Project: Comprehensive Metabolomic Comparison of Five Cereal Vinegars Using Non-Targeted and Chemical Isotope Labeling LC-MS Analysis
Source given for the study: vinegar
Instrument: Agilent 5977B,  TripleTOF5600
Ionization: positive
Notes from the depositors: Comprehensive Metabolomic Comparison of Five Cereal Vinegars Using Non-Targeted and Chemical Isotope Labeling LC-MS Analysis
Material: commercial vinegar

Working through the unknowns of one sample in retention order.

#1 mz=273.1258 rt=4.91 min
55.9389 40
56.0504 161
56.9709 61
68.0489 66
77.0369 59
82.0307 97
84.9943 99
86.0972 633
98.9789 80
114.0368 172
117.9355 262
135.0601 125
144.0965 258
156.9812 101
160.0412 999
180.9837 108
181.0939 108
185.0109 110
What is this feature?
Fragments with one fitting formula: 86.0972 C5H12N+, 56.0504 C3H6N+.

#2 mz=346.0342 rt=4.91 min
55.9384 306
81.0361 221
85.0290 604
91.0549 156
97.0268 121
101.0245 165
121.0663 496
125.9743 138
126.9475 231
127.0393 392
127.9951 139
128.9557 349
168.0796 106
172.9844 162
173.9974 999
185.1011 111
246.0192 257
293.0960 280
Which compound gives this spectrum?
Fragments with one fitting formula: 91.0549 C7H7+, 85.0290 C4H5O2+.

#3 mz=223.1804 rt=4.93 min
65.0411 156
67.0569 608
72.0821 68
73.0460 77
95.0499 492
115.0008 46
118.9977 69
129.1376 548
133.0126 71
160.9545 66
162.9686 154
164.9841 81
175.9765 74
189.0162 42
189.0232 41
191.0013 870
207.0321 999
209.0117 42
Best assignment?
Likely formula C13H22N2O ([M+H]+, ion C13H23N2O+). Much of the strong signal is not assigned to this ion.

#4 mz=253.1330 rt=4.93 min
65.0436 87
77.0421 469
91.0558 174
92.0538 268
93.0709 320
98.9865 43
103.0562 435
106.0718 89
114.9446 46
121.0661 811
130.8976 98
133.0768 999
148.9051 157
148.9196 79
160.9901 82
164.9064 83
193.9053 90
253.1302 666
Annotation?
Fragments with one fitting formula: 121.0661 C8H9O+, 93.0709 C7H9+.

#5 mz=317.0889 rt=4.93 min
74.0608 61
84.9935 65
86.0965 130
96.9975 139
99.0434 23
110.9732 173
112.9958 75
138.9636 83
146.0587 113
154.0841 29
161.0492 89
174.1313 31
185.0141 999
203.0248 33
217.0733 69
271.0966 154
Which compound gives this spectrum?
Fragments with one fitting formula: 86.0965 C5H12N+, 74.0608 C3H8NO+.

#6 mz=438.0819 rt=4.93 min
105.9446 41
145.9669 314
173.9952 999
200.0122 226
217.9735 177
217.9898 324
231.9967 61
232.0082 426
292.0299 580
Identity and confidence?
Candidate ion formulas, none certain: C17H21NNaO9S+ (score 0.12, explains 96%).

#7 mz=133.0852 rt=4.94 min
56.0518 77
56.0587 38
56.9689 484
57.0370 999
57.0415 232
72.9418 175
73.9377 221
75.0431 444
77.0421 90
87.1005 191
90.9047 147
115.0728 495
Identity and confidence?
Ion formula probably C6H13O3+. Much of the strong signal is not assigned to this ion.

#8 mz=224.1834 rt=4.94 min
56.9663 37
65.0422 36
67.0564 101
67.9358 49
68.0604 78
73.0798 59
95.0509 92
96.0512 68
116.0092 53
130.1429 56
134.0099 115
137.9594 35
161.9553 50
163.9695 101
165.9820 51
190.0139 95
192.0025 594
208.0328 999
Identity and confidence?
Ion formula probably C13H23N2O+. What was isolated is the M+1 isotope of that ion.

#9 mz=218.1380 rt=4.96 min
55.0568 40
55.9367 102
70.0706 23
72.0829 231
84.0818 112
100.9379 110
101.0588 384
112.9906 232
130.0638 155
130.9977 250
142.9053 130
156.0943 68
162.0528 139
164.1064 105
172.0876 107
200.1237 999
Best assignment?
Composition C10H20NO4+; not identified further.

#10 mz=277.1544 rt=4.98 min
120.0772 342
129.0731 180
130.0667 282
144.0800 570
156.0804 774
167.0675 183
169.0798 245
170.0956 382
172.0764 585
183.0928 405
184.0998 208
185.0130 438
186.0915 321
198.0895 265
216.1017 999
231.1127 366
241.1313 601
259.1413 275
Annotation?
Likely formula C15H20N2O3 ([M+H]+, ion C15H21N2O3+). Estimated probability 0.84.
Peaks:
  144.0800 C10H10N+
  156.0804 C11H10N+
  170.0956 C12H12N+
  172.0764 C11H10NO+
  183.0928 C12H11N2+ (C3H10O3 lost)
  184.0998 C12H12N2+•
  186.0915 C12H12NO+ (C3H9NO2 lost)
  216.1017 C13H14NO2+ (C2H7NO lost)
  231.1127 C13H15N2O2+ (C2H6O lost)

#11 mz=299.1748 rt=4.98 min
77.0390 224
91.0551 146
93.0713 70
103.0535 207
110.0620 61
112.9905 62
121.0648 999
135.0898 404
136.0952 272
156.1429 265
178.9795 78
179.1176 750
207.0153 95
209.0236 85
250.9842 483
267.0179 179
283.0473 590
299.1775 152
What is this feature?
Ion formula probably C18H23N2O2+. Estimated probability 0.86.
Peaks:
  77.0390 C6H5+
  91.0551 C7H7+
  103.0535 C8H7+
  121.0648 C8H9O+
  179.1176 C10H15N2O+
  299.1775 C18H23N2O2+ (precursor)

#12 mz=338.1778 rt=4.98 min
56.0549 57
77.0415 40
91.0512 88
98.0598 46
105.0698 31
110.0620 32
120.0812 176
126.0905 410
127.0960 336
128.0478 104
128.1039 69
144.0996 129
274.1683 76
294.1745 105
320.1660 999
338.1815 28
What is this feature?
Ion formula probably C17H25N2O5+. What was isolated is the M+1 isotope of that ion.

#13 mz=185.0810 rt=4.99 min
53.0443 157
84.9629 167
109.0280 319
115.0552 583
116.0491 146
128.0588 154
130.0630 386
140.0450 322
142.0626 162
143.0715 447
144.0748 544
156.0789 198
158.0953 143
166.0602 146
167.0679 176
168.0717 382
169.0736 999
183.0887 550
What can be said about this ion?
Neutral losses: C2H2O to 143.0715. Fragments with one fitting formula: 140.0450 C5H6N3O2+, 116.0491 C8H6N+.

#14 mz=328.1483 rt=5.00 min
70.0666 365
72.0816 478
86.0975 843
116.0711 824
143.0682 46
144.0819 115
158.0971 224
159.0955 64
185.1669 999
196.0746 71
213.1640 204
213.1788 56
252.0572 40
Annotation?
Fragments with one fitting formula: 158.0971 C11H12N+, 144.0819 C10H10N+, 116.0711 C5H10NO2+, 86.0975 C5H12N+, 72.0816 C4H10N+.

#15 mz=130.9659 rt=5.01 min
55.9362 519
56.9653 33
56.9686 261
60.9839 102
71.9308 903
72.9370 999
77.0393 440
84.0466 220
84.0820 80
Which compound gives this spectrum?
Likely inorganic or metal-containing ion. Estimated probability 0.80.

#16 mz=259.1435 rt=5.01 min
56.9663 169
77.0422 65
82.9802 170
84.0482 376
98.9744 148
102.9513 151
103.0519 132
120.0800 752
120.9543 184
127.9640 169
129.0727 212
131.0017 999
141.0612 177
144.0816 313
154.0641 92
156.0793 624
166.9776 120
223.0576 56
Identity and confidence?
Ion formula probably C15H19N2O2+. This ion alone may not settle the call. Much of the strong signal is not assigned to this ion.

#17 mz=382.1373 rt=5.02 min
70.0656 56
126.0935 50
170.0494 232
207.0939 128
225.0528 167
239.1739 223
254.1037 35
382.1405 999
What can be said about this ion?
Composition C18H21N3NaO5+; not identified further. This ion alone may not settle the call.

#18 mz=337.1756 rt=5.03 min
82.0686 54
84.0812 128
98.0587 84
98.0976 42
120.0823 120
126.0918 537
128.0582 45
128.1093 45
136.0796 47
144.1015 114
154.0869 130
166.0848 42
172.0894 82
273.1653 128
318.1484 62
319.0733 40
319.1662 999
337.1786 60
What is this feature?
Likely formula C17H24N2O5 ([M+H]+, ion C17H25N2O5+). Likely class: Carboxylic acids and derivatives. Estimated probability 0.88.
Peaks:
  84.0812 C5H10N+
  98.0976 C6H12N+
  126.0918 C7H12NO+
  144.1015 C7H14NO2+
  154.0869 C8H12NO2+
  319.1662 C17H23N2O4+ (H2O lost)
  337.1786 C17H25N2O5+ (precursor)

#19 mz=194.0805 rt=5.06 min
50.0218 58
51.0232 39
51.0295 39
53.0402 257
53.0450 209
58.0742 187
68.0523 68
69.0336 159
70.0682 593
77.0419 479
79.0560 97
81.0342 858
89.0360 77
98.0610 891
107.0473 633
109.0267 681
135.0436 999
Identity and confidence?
Likely formula C10H11NO3 ([M+H]+, ion C10H12NO3+).

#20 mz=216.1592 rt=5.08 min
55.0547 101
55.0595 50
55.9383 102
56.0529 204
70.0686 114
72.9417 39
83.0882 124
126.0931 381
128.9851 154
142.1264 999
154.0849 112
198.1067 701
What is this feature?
Composition C11H22NO3+; not identified further. Much of the strong signal is not assigned to this ion.

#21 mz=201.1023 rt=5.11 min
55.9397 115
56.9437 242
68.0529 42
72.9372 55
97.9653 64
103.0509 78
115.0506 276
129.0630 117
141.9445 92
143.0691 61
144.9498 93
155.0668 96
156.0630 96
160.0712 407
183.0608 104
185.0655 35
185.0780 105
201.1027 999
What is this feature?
Ion formula probably C12H13N2O+. This ion alone may not settle the call. Much of the strong signal is not assigned to this ion.

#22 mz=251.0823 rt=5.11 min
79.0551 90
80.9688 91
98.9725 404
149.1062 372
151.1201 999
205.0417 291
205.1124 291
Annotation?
Tentatively cyclo(methionylpropyl), CSCCC1NC(=O)C2CCCN2C1=O or a related isomer (C10H16N2O2S, [M+Na]+). This ion alone may not settle the call. Estimated probability 0.55.
Peaks:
  79.0551 C6H7+
  149.1062 C7H14N2Na+
  151.1201 C7H16N2Na+ (C3O2S lost)
  205.0417 C8H10N2NaOS+ (C2H6O lost)

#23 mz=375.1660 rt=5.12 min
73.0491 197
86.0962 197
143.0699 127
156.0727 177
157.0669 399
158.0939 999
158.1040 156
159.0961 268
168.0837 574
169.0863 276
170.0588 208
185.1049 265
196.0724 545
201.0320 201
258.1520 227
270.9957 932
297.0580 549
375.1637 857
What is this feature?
Fragments with one fitting formula: 86.0962 C5H12N+.

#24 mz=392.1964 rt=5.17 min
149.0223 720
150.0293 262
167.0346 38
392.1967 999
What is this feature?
Ion formula probably C23H26N3O3+. Estimated probability 0.69.
Peaks:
  150.0293 C6H4N3O2+
  392.1967 C23H26N3O3+ (precursor)

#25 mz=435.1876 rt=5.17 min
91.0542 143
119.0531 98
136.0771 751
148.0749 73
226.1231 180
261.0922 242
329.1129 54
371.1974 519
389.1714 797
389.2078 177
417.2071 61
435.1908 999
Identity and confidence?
Fragments with one fitting formula: 136.0771 C8H10NO+, 91.0542 C7H7+.
